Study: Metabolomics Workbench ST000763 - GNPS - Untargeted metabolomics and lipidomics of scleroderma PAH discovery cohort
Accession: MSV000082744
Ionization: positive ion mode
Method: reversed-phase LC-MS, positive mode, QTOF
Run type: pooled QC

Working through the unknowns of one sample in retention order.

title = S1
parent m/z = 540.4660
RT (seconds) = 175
159.080:12 [C11H11O+]
237.183:8
251.204:13
327.199:7
389.336:6
459.413:11
469.406:27 [C32H53O2+ (loss of H9NO3)]
487.415:39 [C32H55O3+ (loss of 2 H2O + NH3)]
505.427:100 [C32H57O4+ (loss of H2O + NH3)]
523.431:69
END
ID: Best ion formula, uncertain: C32H62NO5+.

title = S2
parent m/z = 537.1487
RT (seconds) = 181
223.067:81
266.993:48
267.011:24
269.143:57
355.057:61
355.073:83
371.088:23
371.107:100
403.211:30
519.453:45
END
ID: Likely siloxane background ion. This scan alone may not settle the call.

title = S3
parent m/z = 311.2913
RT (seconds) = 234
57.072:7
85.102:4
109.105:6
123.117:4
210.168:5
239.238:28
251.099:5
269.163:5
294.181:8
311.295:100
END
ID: Fragments with one fitting formula: 85.102 C6H13+. Formula: undetermined. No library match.

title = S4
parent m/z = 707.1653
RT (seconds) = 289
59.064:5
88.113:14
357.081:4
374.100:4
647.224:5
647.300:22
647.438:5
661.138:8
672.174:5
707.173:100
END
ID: Fragments with one fitting formula: 88.113 C5H14N+. Formula: undetermined. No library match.

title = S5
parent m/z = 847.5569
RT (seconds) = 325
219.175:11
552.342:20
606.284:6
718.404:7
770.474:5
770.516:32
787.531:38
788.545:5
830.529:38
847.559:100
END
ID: Losses from the precursor: NH3 to 830.529. Formula: undetermined. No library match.

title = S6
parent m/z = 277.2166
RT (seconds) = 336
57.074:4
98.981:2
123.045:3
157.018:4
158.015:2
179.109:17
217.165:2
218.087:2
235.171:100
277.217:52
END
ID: Losses from the precursor: C3H6 to 235.171. Candidate ion formulas, none certain: C18H29O2+ (38% of fragment height). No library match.

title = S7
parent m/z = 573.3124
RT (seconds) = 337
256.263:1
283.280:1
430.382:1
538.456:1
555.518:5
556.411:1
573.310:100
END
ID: Best ion formula, uncertain: C34H47NaO4P+. Another ion of the same compound would help confirm this.

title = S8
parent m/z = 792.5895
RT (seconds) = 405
184.073:14 [C5H15NO4P+]
607.554:2
651.532:21
733.518:1 [C43H74O7P+ (loss of C3H9N)]
792.586:100 [C46H83NO7P+ precursor]
END
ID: Likely formula C46H82NO7P ([M+H]+, ion C46H83NO7P+). Class: Glycerophospholipids.

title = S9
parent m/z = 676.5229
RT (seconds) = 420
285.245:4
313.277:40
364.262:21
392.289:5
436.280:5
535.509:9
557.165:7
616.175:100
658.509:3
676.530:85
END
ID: Best ion formula, uncertain: C37H75NO7P+. This scan alone may not settle the call.

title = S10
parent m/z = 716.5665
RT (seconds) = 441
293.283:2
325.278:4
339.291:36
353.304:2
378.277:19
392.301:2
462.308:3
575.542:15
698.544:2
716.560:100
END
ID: Candidate ion formulas, none certain: C40H78NO9+ (68% of fragment height). Top candidate: [M+H]+ of C40H77NO9. Under C40H78NO9+: main product ions: 575.542 C38H71O3+, 462.308 C23H44NO8+, 392.301 C20H42NO6+, 353.304 C22H41O3+, 339.291 C21H39O3+, 293.283 C20H37O+. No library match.

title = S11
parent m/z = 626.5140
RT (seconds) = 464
59.062:6
262.252:8 [C18H32N+]
326.276:6
327.286:5
328.292:9
339.284:7
369.351:100 [C27H45+]
591.526:26
608.567:8
609.481:7
END
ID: Best ion formula, uncertain: C40H68NO4+.

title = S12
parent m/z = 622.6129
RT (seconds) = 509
224.237:3
236.237:32 [C16H30N+]
250.252:2
254.247:5 [C16H32NO+]
264.268:8 [C18H34N+]
282.279:2
574.589:3
586.588:12
604.601:100 [C40H78NO2+ (loss of H2O)]
622.612:30 [C40H80NO3+ precursor]
END
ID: Tentatively the lipid Cer 40:1;O2 (C40H79NO3, [M+H]+).

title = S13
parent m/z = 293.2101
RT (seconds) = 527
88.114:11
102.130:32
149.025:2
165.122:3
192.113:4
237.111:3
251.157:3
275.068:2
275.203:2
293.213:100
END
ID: Best ion formula, uncertain: C18H29O3+. The call may need more than this one scan.

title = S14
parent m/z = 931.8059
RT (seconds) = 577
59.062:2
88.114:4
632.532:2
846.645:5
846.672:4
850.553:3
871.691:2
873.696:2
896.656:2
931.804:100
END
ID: Best ion formula, uncertain: C57H107N2O7+. Another ion of the same compound would help confirm this.

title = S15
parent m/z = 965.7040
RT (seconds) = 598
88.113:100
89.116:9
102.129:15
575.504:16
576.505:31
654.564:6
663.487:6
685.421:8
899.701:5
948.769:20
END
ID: Best ion formula, uncertain: C61H98KO6+. Another ion of the same compound would help confirm this.

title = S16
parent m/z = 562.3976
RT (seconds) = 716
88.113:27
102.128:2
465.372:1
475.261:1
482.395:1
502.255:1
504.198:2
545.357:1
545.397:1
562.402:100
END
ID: Fragments with one fitting formula: 102.128 C6H16N+, 88.113 C5H14N+. Formula: undetermined. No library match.

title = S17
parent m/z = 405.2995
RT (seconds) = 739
88.114:13
149.023:72 [C8H5O3+]
275.162:6
293.175:10 [C17H25O4+]
322.224:9
327.956:7
344.976:9
345.174:8
360.993:6
405.298:100 [C25H41O4+ precursor]
END
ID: Best ion formula, uncertain: C25H41O4+. Class: Benzene and substituted derivatives.
Candidates for C25H40O4 [M+H]+, with the chance of each: 2-(15-methylhexadecoxycarbonyl)benzoic acid, CC(C)CCCCCCCCCCCCCCOC(=O)c1ccccc1C(=O)O: 0.07 | 2-(14-methylhexadecoxycarbonyl)benzoic acid, CCC(C)CCCCCCCCCCCCCOC(=O)c1ccccc1C(=O)O: 0.05 | CCCCCCCCCOC(=O)c1ccccc1C(=O)OC(CC)C(C)CCC: 0.04 | 1-O-nonyl 2-O-octan-4-yl benzene-1,2-dicarboxylate, CCCCCCCCCOC(=O)c1ccccc1C(=O)OC(CCC)CCCC: 0.03 | CCCCCCCCCOC(=O)c1ccccc1C(=O)OC(C)CCCC(C)C: 0.03 | not listed: 0.78

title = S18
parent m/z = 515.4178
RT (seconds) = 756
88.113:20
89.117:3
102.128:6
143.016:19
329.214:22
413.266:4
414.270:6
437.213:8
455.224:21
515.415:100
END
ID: Fragments with one fitting formula: 102.128 C6H16N+, 88.113 C5H14N+. Formula: undetermined. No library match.

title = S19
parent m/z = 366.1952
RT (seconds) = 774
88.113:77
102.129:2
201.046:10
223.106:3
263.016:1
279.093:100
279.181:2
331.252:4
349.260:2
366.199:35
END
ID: Fragments with one fitting formula: 88.113 C5H14N+. Candidate ion formulas, none certain: C25H24N3+ (66% of fragment height). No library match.

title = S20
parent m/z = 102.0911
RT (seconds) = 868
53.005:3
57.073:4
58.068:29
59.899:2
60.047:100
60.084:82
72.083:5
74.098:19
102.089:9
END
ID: Best ion formula, uncertain: C5H12NO+. Some main peaks are unassigned, so the spectrum may be mixed.

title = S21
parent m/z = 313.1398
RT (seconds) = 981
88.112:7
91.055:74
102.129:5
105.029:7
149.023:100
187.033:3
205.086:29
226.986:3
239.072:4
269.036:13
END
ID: Fragments with one fitting formula: 91.055 C7H7+, 88.112 C5H14N+. Possible markers: 91.055 (benzyl or tropylium). Candidate ion formulas, none certain: C14H21N2O6+ (61% of fragment height). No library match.

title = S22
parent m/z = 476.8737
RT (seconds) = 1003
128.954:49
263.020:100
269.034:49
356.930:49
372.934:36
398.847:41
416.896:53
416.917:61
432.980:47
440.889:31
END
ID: Likely inorganic or metal-containing ion.

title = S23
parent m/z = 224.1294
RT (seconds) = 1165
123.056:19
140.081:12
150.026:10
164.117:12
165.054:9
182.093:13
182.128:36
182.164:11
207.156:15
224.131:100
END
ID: Formula: undetermined. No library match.
